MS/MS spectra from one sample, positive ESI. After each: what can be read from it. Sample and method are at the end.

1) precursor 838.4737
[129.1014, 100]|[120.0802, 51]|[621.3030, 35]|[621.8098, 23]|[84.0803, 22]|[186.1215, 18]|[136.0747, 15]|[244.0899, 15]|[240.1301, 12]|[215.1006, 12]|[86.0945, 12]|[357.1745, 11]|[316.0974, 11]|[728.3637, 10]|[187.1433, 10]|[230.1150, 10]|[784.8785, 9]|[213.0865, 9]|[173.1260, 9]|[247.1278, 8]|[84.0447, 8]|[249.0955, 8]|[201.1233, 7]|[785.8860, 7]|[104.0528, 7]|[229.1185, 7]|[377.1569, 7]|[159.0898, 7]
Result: Fragments with one fitting formula: 136.0747 C8H10NO+, 129.1014 C6H13N2O+, 120.0802 C8H10N+, 84.0803 C5H10N+. Commonly read as 120.0802 (phenylalanine immonium), 84.0803 (lysine or pipecolate immonium), though other structures fit. Retention time: 4.1 min.

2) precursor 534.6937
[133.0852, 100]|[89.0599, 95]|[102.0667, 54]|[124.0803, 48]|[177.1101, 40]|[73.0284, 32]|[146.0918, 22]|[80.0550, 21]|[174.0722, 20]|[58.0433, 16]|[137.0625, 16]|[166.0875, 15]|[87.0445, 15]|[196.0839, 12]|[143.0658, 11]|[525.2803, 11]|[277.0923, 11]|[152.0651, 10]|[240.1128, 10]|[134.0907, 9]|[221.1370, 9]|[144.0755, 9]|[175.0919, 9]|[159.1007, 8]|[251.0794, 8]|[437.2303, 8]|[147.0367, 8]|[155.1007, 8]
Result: Fragments with one fitting formula: 159.1007 C8H15O3+, 146.0918 C5H12N3O2+, 144.0755 C5H10N3O2+, 133.0852 C6H13O3+, 73.0284 C3H5O2+. Commonly read as 133.0852 (polyethylene glycol unit), though other structures fit. Retention time: 5.0 min.

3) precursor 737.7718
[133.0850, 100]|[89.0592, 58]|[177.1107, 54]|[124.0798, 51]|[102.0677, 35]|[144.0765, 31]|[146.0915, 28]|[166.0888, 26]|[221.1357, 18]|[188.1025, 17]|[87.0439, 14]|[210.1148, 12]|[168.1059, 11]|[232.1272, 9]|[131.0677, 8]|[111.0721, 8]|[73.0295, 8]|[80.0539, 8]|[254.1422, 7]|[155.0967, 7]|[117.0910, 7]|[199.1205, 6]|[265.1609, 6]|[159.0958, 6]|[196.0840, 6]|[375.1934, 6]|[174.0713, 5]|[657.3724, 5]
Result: Fragments with one fitting formula: 146.0915 C5H12N3O2+, 133.0850 C6H13O3+, 89.0592 C4H9O2+, 87.0439 C4H7O2+. Commonly read as 133.0850 (polyethylene glycol unit), 89.0592 (polyethylene glycol unit), though other structures fit. Retention time: 5.0 min.

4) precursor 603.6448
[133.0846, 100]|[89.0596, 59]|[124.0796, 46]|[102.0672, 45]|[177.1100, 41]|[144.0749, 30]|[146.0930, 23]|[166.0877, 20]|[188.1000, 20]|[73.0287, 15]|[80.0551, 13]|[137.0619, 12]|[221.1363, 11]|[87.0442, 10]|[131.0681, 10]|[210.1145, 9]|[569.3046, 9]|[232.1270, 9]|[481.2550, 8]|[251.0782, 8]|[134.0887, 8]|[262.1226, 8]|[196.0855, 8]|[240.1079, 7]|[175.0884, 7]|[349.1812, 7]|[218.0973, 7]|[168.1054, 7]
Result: Fragments with one fitting formula: 89.0596 C4H9O2+. Commonly read as 89.0596 (polyethylene glycol unit), though other structures fit. Retention time: 5.0 min.

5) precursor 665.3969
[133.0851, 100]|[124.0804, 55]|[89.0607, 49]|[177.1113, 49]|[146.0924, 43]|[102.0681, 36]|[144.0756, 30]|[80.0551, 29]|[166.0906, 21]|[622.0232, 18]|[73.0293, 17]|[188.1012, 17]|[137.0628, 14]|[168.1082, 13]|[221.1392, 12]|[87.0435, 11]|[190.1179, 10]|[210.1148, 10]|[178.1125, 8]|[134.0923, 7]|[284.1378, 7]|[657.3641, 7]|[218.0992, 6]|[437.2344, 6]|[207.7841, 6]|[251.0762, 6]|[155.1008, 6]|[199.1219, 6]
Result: Fragments with one fitting formula: 144.0756 C5H10N3O2+, 133.0851 C6H13O3+, 87.0435 C4H7O2+. Commonly read as 133.0851 (polyethylene glycol unit), though other structures fit. Retention time: 5.0 min.

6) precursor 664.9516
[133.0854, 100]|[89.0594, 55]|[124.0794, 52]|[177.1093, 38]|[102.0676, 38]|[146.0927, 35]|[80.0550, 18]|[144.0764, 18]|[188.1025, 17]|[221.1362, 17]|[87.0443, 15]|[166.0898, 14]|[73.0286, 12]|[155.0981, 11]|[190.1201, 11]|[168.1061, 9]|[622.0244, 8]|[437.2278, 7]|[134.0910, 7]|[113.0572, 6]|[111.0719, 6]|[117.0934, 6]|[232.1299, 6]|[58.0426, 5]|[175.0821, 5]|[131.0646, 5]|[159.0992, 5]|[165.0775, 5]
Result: Fragments with one fitting formula: 133.0854 C6H13O3+, 89.0594 C4H9O2+. Commonly read as 133.0854 (polyethylene glycol unit), 89.0594 (polyethylene glycol unit), though other structures fit. Retention time: 5.1 min.

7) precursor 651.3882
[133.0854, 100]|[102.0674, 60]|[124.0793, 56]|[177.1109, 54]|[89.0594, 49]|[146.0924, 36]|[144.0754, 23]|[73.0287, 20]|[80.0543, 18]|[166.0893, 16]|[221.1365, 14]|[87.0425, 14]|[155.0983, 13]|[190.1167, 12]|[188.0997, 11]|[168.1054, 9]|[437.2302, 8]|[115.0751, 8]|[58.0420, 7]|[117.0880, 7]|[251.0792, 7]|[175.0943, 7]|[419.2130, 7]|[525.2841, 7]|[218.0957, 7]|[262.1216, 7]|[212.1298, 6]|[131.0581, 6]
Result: Fragments with one fitting formula: 144.0754 C5H10N3O2+, 133.0854 C6H13O3+, 115.0751 C6H11O2+, 89.0594 C4H9O2+. Commonly read as 133.0854 (polyethylene glycol unit), 89.0594 (polyethylene glycol unit), though other structures fit. Retention time: 5.2 min.

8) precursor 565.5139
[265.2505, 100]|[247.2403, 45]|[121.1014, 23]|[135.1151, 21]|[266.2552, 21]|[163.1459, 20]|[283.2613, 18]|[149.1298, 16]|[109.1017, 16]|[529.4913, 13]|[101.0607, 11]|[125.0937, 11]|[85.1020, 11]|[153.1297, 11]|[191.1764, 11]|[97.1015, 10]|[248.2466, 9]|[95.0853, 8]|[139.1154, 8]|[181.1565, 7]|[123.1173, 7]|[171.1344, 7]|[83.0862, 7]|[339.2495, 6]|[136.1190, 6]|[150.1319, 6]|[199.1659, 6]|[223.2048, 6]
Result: Best ion formula, uncertain: C36H69O4+. The call may need more than this one scan. Confidence 0.68. Retention time: 7.9 min.

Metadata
Sample origin: Homo sapiens
Mass spectrometer: impact
Clinical group: inflammatory bowel disease
Material: intestinal biopsy
